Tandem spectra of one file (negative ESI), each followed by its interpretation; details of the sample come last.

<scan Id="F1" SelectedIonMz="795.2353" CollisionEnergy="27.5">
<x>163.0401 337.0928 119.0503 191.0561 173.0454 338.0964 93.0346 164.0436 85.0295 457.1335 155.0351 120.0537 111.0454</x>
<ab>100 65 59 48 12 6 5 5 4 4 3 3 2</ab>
<annotation>"C9H7O3-" "C16H17O8-" "C8H7O-" "C7H11O6-" "C7H9O5-" "" "C6H5O-" "" "" "" "" "" ""</annotation>
</scan>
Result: Ion C36H43O20-, likely [M-H]- of C36H44O20; structure open. Estimated probability 0.87.

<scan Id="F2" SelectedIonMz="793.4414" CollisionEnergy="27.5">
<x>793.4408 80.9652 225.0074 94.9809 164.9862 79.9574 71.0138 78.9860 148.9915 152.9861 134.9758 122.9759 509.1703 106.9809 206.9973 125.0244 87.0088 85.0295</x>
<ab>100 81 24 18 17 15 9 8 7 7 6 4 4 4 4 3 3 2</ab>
<annotation>"C39H69O14S- (precursor)" "HO3S-" "C6H9O7S-" "CH3O3S-" "C4H5O5S-" "" "C3H3O2-" "CH3O2S-" "C4H5O4S-" "C3H5O5S-" "C3H3O4S-" "C2H3O4S-" "C21H33O12S-" "C2H3O3S-" "C6H7O6S-" "" "" ""</annotation>
</scan>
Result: Tentatively the lipid SQDG 30:2;O2 (C39H70O14S, [M-H]-). Estimated probability 0.57.

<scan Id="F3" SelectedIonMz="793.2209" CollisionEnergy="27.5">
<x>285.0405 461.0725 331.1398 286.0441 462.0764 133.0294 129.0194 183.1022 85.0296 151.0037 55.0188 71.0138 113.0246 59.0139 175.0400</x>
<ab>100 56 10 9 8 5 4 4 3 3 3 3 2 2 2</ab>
<annotation>"C15H9O6-" "C21H17O12-" "C15H23O8-" "" "" "C8H5O2-" "C5H5O4-" "" "" "" "" "" "" "" ""</annotation>
</scan>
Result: Tentative composition C36H41O20-. Estimated probability 0.57.

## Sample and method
Species named by the depositors: Biancaea decapetala
Mass spectrometer: Q Exactive
Study: Reference metabolome of Biancaea decapetala, several tissues, redundant spectra removed
